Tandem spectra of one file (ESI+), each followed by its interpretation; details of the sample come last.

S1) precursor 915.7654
104.9715=2.84
240.9832=2.14
254.9622=2.44
254.9989=2.02
287.1744=15.52 = C13H29NaO3P+
288.1778=2.10
469.3777=100.00 = C26H55NaO3P+
470.3810=30.03
471.3842=2.33
521.3600=4.69
ID: Best ion formula, uncertain: C52H110NaO6P2+. Confidence 0.68. Eluted at 7.1 min.

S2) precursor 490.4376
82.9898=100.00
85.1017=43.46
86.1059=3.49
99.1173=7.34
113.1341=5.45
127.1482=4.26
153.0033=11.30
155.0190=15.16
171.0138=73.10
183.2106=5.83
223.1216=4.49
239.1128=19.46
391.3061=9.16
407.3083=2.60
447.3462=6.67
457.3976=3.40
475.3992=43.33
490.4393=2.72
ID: Small ions: 99.1173 C7H15+, 85.1017 C6H13+. Eluted at 7.0 min.

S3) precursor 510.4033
104.9715=2.95
287.1742=15.21 = C13H29NaO3P+
288.1778=2.31
469.3777=100.00 = C26H55NaO3P+ (C2H3N lost)
470.3809=37.96
471.3838=5.01
ID: Best ion formula, uncertain: C28H58NNaO3P+. Another ion of the same compound would help confirm this. Confidence 0.65. Eluted at 7.0 min.

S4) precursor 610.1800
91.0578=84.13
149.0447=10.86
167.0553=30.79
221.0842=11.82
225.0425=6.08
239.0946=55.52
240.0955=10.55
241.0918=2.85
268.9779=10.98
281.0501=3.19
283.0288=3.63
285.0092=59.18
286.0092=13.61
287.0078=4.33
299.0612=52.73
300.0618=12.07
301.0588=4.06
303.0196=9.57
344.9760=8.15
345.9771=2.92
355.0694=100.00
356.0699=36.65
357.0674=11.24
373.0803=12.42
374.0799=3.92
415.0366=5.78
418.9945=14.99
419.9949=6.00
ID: Reads as siloxane background ion. Confidence 0.95. Eluted at 7.2 min.

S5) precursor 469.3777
89.0610=0.75
104.9715=3.33 = H3NaO3P+
133.0874=0.57
139.0701=0.67
171.0141=1.39
193.0524=0.55
287.1443=0.65
287.1743=14.98 = C13H29NaO3P+ (C13H26 lost)
288.1776=2.21
469.3777=100.00 = precursor
ID: Ion C26H55NaO3P+, likely [M+Na]+ of C26H55O3P; structure open. Likely class: Organooxygen compounds. Confidence 0.78. Eluted at 7.2 min.
Candidates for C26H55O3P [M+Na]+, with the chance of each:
ditridecyl hydrogen phosphite, CCCCCCCCCCCCCOP(O)OCCCCCCCCCCCCC 0.43
bis(11-methyldodecyl) hydrogen phosphite, CC(C)CCCCCCCCCCOP(O)OCCCCCCCCCCC(C)C 0.10
other 0.47

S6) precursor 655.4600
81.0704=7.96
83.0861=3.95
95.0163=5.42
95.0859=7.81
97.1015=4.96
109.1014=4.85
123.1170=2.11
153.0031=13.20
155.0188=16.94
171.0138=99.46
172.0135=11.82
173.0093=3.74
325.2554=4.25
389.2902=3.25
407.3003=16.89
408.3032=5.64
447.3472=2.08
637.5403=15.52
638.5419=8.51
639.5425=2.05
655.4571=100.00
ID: Small ions: 95.0859 C7H11+, 81.0704 C6H9+. Eluted at 7.1 min.

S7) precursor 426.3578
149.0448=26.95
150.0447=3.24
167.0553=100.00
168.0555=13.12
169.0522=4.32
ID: Reads as siloxane background ion. Confidence 0.95. Eluted at 7.1 min.

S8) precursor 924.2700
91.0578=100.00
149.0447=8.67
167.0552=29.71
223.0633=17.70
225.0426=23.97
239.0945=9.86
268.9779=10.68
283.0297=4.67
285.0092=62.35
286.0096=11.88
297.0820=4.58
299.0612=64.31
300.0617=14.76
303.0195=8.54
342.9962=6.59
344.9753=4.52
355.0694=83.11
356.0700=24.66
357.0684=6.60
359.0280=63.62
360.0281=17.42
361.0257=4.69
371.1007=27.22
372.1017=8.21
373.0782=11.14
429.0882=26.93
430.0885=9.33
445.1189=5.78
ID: Reads as siloxane background ion. Confidence 0.95. Eluted at 7.0 min.

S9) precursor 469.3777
104.9715=5.18 = H3NaO3P+
287.1440=1.03
287.1744=20.29 = C13H29NaO3P+ (C13H26 lost)
288.1782=3.71
469.3777=100.00 = precursor
ID: Tentatively ditridecyl hydrogen phosphite, CCCCCCCCCCCCCOP(O)OCCCCCCCCCCCCC or a related isomer (C26H55O3P, [M+Na]+). Confidence 0.53. Eluted at 7.1 min.
Candidates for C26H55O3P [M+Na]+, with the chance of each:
ditridecyl hydrogen phosphite, CCCCCCCCCCCCCOP(O)OCCCCCCCCCCCCC 0.53
other 0.47

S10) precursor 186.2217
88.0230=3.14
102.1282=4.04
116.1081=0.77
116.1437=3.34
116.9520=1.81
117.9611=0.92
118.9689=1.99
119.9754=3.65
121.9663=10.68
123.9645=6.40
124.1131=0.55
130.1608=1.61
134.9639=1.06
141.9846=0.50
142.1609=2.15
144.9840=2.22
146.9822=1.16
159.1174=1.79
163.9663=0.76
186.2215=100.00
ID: Best ion formula, uncertain: C12H28N+. May be an in-source fragment. Eluted at 7.2 min.

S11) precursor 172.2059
83.0860=3.52 = C6H11+ (C5H15N lost)
88.1134=5.56
89.0714=3.10
116.1436=4.72 = C7H18N+ (C4H8 lost)
128.1434=18.20 = C8H18N+ (C3H8 lost)
130.0611=11.66
130.1591=4.39 = C8H20N+ (C3H6 lost)
131.1642=1.05
148.9290=1.30
148.9790=1.42
149.0465=0.79
150.9267=0.69
150.9775=0.70
167.0552=2.76
172.2058=100.00 = precursor
ID: Best ion formula, uncertain: C11H26N+. This spectrum alone may not be enough to confirm it. Confidence 0.84. Eluted at 7.1 min.

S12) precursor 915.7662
104.9715=3.28
287.1742=14.71 = C13H29NaO3P+
469.3776=100.00 = C26H55NaO3P+
470.3809=29.42
471.3833=2.84
ID: Best ion formula, uncertain: C52H110NaO6P2+. Confidence 0.68. Eluted at 7.0 min.

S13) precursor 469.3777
104.9716=2.85 = H3NaO3P+
287.1446=0.62
287.1743=12.57 = C13H29NaO3P+ (C13H26 lost)
288.1827=1.79
469.3778=100.00 = precursor
ID: Tentatively ditridecyl hydrogen phosphite, CCCCCCCCCCCCCOP(O)OCCCCCCCCCCCCC or a related isomer (C26H55O3P, [M+Na]+). Confidence 0.56. Eluted at 7.1 min.
Candidates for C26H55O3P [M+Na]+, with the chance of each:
ditridecyl hydrogen phosphite, CCCCCCCCCCCCCOP(O)OCCCCCCCCCCCCC 0.56
other 0.44

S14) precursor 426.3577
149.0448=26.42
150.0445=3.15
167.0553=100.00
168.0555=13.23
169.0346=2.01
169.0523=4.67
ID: Reads as siloxane background ion. Confidence 0.95. Eluted at 7.0 min.

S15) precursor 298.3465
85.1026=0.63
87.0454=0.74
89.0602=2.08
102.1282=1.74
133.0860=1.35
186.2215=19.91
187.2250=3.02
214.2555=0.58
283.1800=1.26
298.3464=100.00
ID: Formula candidates: C20H44N+ 0.68. Under C20H44N+: peaks explained: 186.2215 C12H28N+, 102.1282 C6H16N+. Eluted at 7.1 min.

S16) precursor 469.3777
104.9715=5.18 = H3NaO3P+
287.1302=0.81
287.1444=1.22
287.1742=24.34 = C13H29NaO3P+ (C13H26 lost)
288.1777=4.22
469.3776=100.00 = precursor
ID: Tentatively ditridecyl hydrogen phosphite, CCCCCCCCCCCCCOP(O)OCCCCCCCCCCCCC or a related isomer (C26H55O3P, [M+Na]+). Confidence 0.56. Eluted at 7.0 min.
Candidates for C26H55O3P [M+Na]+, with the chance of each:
ditridecyl hydrogen phosphite, CCCCCCCCCCCCCOP(O)OCCCCCCCCCCCCC 0.56
didodecyl ethyl phosphite, CCCCCCCCCCCCOP(OCC)OCCCCCCCCCCCC 0.06
CCCCCCCCCCCCCO[PH+]([O-])OCCCCCCCCCCCCC 0.06
other 0.32

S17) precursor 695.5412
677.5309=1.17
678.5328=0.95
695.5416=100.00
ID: Reads as inorganic or metal-containing ion. A better scan would help confirm this. Confidence 0.78. Eluted at 7.0 min.

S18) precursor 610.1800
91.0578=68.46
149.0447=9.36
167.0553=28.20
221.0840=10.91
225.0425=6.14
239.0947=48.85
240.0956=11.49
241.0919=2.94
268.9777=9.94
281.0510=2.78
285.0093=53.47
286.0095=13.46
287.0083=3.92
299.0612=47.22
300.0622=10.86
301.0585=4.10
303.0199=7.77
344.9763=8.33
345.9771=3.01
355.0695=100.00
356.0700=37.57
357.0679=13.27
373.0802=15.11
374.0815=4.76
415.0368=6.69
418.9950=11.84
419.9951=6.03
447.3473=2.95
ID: Reads as siloxane background ion. Confidence 0.95. Eluted at 7.0 min.

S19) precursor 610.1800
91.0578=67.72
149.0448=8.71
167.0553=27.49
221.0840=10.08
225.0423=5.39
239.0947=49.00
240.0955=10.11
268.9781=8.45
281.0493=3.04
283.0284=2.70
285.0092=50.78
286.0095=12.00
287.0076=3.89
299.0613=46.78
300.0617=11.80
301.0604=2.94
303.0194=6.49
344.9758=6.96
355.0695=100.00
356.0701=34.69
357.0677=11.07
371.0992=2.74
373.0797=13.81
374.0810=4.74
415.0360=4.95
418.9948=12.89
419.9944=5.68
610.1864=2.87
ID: Reads as siloxane background ion. Confidence 0.95. Eluted at 7.1 min.

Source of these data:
Instrument: Q Exactive
Study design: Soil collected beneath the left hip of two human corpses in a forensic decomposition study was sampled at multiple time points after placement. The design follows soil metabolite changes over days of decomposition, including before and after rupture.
Run type: blank
Title: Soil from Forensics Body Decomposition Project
